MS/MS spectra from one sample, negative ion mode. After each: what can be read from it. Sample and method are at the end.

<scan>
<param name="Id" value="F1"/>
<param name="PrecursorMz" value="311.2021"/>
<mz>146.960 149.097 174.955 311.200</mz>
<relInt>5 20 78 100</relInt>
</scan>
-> Tentative composition C21H27O2-. Elutes at 11.1 min. Energy setting: 25.

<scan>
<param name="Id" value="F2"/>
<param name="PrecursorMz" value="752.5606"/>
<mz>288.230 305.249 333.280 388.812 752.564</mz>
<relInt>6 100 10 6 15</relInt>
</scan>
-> Likely the lipid PE O-38:4 (C43H80NO7P, [M-H]-). Elutes at 11.1 min. Energy setting: 25.
Peak assignments: 305.249: C20H33O2-; 333.280: C22H37O2-; 752.564: precursor

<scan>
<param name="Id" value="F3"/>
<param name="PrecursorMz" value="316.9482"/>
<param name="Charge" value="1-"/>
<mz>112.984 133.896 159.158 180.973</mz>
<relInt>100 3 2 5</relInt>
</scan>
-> Likely inorganic or metal-containing ion. Elutes at 11.1 min. Energy setting: 25.

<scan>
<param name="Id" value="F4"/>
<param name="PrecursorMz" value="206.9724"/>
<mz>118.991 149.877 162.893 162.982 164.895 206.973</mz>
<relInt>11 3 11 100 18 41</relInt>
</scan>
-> Likely inorganic or metal-containing ion. Elutes at 11.1 min. Energy setting: 25.

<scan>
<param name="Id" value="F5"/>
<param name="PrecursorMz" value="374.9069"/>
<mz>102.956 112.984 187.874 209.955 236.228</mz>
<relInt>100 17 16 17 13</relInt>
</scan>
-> Likely inorganic or metal-containing ion. Elutes at 11.1 min. Energy setting: 25.

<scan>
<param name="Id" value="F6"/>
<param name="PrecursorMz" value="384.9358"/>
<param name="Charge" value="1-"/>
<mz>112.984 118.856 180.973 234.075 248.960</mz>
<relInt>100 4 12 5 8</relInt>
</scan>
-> Reads as salt cluster ion (C6O6F9Na2-). Elutes at 11.2 min. Energy setting: 25.

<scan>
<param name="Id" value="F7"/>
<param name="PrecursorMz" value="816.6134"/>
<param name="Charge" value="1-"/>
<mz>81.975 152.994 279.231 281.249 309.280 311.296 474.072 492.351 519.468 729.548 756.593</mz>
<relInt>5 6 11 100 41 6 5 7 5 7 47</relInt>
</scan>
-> A weak lead: PC O-36:2, C44H86NO7P, [M+HCOO]-. Elutes at 11.2 min. Energy setting: 25.
Peak assignments: 281.249: C18H33O2-; 309.280: C20H37O2-; 311.296: C20H39O2-; 756.593: C43H83NO7P- (C2H4O2 lost)

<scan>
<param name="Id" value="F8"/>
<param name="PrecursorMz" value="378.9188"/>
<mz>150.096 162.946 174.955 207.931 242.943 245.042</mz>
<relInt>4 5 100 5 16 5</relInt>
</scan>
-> Likely inorganic or metal-containing ion. Elutes at 11.2 min. Energy setting: 25.

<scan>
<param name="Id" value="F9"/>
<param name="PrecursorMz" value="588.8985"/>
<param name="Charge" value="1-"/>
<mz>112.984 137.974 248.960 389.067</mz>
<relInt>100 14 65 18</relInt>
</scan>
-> Likely inorganic or metal-containing ion. Elutes at 11.2 min. Energy setting: 25.

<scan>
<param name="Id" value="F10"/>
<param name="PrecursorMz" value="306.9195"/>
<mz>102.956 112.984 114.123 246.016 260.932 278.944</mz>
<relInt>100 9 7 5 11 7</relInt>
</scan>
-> Likely inorganic or metal-containing ion. Elutes at 11.2 min. Energy setting: 25.

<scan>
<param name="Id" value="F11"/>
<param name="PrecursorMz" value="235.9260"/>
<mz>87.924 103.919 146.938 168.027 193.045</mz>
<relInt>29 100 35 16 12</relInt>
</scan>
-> Likely inorganic or metal-containing ion. Elutes at 11.2 min. Energy setting: 25.

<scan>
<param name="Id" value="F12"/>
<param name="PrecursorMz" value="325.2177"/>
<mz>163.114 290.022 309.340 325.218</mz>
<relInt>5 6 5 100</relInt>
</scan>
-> Tentative composition C22H29O2-. A better scan would help confirm this. Elutes at 11.2 min. Energy setting: 25.

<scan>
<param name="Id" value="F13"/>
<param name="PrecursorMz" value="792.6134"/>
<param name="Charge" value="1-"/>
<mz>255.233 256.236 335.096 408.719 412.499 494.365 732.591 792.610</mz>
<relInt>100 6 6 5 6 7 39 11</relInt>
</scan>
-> A weak lead: PC O-34:0, C42H86NO7P, [M+HCOO]-. Elutes at 11.2 min. Energy setting: 25.
Peak assignments: 255.233: C16H31O2-; 732.591: C41H83NO7P- (C2H4O2 lost); 792.610: precursor

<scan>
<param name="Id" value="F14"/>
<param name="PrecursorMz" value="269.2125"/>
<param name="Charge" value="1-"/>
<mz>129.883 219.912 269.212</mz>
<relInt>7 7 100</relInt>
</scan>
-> Tentative composition C16H29O3-. A better scan would help confirm this. Elutes at 11.3 min. Energy setting: 25.

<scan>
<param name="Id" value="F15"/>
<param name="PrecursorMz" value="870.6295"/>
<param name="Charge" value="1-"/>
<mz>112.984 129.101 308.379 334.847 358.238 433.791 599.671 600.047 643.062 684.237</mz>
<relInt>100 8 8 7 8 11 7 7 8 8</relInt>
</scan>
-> Tentative composition C46H89NNaO12-. Another ion of the same compound would help confirm this. Elutes at 11.3 min. Energy setting: 25.

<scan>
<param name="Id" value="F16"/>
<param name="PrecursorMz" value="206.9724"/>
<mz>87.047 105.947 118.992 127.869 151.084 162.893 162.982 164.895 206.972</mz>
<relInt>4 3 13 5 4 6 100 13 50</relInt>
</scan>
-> Likely inorganic or metal-containing ion. Elutes at 11.3 min. Energy setting: 25.

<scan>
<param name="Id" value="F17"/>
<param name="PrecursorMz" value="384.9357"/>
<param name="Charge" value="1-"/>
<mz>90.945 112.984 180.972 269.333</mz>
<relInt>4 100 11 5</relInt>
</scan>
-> Likely inorganic or metal-containing ion. Elutes at 11.3 min. Energy setting: 25.

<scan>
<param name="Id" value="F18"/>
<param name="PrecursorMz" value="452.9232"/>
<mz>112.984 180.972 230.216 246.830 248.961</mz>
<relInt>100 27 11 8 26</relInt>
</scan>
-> Reads as salt cluster ion (C7H7O14Na6-). Elutes at 11.3 min. Energy setting: 25.

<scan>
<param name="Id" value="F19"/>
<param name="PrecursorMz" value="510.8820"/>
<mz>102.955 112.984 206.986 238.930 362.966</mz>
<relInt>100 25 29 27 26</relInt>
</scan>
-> Likely inorganic or metal-containing ion. Elutes at 11.3 min. Energy setting: 25.

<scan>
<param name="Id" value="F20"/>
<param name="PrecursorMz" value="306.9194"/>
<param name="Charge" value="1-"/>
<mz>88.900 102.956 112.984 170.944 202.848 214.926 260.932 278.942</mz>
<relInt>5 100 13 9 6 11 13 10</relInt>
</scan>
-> Likely inorganic or metal-containing ion. Elutes at 11.3 min. Energy setting: 25.

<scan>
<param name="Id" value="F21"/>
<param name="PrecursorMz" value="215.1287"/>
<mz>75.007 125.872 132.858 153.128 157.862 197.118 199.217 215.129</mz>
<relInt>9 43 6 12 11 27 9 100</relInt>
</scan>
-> Ion C11H19O4-, likely [M-H]- of C11H20O4; structure open. Elutes at 11.3 min. Energy setting: 25.

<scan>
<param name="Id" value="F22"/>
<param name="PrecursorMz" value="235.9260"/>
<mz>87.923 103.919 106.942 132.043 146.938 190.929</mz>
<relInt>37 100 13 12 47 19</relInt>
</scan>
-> Likely inorganic or metal-containing ion. Elutes at 11.4 min. Energy setting: 25.

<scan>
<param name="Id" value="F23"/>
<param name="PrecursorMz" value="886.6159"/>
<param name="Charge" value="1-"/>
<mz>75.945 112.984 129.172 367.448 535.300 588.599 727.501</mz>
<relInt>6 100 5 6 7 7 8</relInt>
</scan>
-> Ion formula C46H90NNaO11P-; adduct and structure open. Another ion of the same compound would help confirm this. Elutes at 11.4 min. Energy setting: 25.

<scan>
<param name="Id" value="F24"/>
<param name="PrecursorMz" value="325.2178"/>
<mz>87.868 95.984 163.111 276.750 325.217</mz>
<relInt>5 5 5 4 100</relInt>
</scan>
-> Ion formula C22H29O2-; adduct and structure open. A better scan would help confirm this. Elutes at 11.4 min. Energy setting: 25.

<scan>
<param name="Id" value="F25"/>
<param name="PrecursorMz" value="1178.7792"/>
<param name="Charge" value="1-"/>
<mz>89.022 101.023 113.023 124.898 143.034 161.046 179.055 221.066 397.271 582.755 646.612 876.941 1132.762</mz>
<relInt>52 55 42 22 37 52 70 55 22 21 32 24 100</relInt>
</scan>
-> Tentative composition C61H112NO20-. Another ion of the same compound would help confirm this. Elutes at 11.4 min. Energy setting: 25.

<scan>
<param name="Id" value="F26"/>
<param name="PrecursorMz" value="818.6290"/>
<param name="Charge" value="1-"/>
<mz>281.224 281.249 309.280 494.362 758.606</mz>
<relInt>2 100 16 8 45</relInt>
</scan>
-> A weak lead: PC O-36:1, C44H88NO7P, [M+HCOO]-. Elutes at 11.4 min. Energy setting: 25.
Peak assignments: 281.249: C18H33O2-; 309.280: C20H37O2-; 494.362: C25H53NO6P-; 758.606: C43H85NO7P- (C2H4O2 lost)

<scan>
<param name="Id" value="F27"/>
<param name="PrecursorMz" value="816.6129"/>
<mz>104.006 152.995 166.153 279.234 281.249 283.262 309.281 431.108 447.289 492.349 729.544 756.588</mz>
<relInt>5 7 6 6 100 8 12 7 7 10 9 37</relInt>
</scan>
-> A weak lead: PC O-36:2, C44H86NO7P, [M+HCOO]-. Elutes at 11.4 min. Energy setting: 25.
Peak assignments: 281.249: C18H33O2-; 309.281: C20H37O2-; 447.289: C23H44O6P-; 729.544: C41H78O8P- (C4H9NO lost)

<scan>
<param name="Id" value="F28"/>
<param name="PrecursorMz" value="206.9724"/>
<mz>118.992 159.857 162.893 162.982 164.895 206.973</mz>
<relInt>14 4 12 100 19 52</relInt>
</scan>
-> Likely inorganic or metal-containing ion. Elutes at 11.5 min. Energy setting: 25.

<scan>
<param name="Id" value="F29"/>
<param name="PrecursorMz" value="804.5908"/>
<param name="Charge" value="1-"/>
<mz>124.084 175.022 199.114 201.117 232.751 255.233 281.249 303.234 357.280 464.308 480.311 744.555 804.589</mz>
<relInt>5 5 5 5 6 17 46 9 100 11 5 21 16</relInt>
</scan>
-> A weak lead: PE O-42:6, C47H84NO7P, [M-H]-. Elutes at 11.5 min. Energy setting: 25.
Peak assignments: 255.233: C16H31O2-; 281.249: C18H33O2-; 303.234: C20H31O2-; 357.280: C24H37O2-; 804.589: precursor

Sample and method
Source: Homo sapiens
Acquired on: Thermo Q Exactive Orbitrap
Run details: a blank or control run
Extract: methanol-chloroform lipid extraction
Method: negative ion mode
Medium: DMEM with 10% fetal bovine serum
Genotype: control shRNA (shNC)
Strain: RCC4
Material: renal cancer cells
Project: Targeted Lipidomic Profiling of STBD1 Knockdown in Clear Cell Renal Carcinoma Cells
